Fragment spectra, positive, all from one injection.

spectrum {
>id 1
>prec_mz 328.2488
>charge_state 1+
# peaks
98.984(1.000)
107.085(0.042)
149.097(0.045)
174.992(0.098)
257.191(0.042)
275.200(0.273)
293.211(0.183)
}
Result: Tentative composition C18H34NO4+. This scan alone may not settle the call. Some main peaks are unassigned, so the spectrum may be mixed. Eluted at 4.7 min.

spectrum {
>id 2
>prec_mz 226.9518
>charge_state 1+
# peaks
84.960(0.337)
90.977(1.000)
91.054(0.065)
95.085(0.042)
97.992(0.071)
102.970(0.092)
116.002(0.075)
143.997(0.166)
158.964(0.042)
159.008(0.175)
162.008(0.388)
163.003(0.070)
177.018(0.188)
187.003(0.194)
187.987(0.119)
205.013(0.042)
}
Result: Probably not a sample metabolite as such: salt cluster ion, C3HO4F3Na3+. Eluted at 4.7 min.

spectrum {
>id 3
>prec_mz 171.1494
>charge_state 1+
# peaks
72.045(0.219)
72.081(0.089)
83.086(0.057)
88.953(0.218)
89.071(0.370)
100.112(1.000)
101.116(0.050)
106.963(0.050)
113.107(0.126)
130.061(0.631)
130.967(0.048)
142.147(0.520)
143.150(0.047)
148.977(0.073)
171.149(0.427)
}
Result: Ion C9H19N2O+, likely [M+H]+ of C9H18N2O; structure open. Eluted at 4.7 min.
Peak formulas, by exact mass: 72.045 C3H6NO+ (loss of C6H13N); 72.081 C4H10N+ (loss of C5H9NO); 83.086 C6H11+ (loss of C3H8N2O); 89.071 C3H9N2O+ (loss of C6H10); 100.112 C6H14N+ (loss of C3H5NO); 113.107 C6H13N2+ (loss of C3H6O); 171.149 precursor
Ranked candidates for C9H18N2O [M+H]+: 2-amino-N-cyclohexylpropanamide, CC(N)C(=O)NC1CCCCC1 (25%); 1-Cyclohexyl-3-ethylurea, CCNC(=O)NC1CCCCC1 (12%); not listed (63%)

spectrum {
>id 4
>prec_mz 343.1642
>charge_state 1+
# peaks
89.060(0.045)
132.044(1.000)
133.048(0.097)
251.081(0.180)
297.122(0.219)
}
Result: Tentatively CCOC(=O)Nc1ccccc1Cc1ccccc1NC(=O)OCC or a related isomer (C19H22N2O4, [M+H]+). Class: Benzene and substituted derivatives. Eluted at 4.7 min.
Peak formulas, by exact mass: 132.044 C8H6NO+; 297.122 C17H17N2O3+ (loss of C2H6O)
Ranked candidates for C19H22N2O4 [M+H]+: CCOC(=O)Nc1ccccc1Cc1ccccc1NC(=O)OCC (32%); CCOC(=O)Nc1ccc(Cc2ccc(NC(=O)OCC)cc2)cc1 (26%); CCOC(=O)Nc1ccc(Cc2ccccc2NC(=O)OCC)cc1 (6%); not listed (36%)

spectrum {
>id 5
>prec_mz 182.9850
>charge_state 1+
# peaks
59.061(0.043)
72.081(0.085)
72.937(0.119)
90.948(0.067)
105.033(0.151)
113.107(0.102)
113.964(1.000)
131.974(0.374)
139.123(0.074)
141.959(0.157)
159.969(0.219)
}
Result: Reads as inorganic or metal-containing ion. Eluted at 4.8 min.

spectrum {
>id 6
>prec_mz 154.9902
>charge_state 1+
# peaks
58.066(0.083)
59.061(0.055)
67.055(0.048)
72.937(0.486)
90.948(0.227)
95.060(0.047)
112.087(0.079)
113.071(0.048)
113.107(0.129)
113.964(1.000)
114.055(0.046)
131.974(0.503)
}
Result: Probably not a sample metabolite as such: iron adduct ion, FeC4H7N2O+. Eluted at 4.9 min.

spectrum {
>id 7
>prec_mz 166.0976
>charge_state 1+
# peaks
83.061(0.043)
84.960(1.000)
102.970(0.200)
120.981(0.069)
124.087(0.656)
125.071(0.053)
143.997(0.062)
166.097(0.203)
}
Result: Ion C8H12N3O+, likely [M+H]+ of C8H11N3O; structure open. Some main peaks are unassigned, so the spectrum may be mixed. Eluted at 4.9 min.

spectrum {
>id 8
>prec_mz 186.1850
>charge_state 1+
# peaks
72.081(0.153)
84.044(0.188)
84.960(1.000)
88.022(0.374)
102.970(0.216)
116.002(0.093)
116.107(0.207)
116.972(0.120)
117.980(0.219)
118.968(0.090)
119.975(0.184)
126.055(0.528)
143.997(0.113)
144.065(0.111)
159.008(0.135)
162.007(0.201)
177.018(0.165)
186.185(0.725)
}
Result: Ion C11H24NO+, likely [M+H]+ of C11H23NO; structure open. Some main peaks are unassigned, so the spectrum may be mixed. Eluted at 4.9 min.

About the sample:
Species: Mus musculus
Mass spectrometer: Q Exactive
Study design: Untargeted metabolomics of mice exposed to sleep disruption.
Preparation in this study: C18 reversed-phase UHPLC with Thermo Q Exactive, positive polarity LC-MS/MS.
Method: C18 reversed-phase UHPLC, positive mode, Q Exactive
Strain: C57BL/6N
Treatment: sleep disruption (group not specified)
Project: ONR MouseStudy
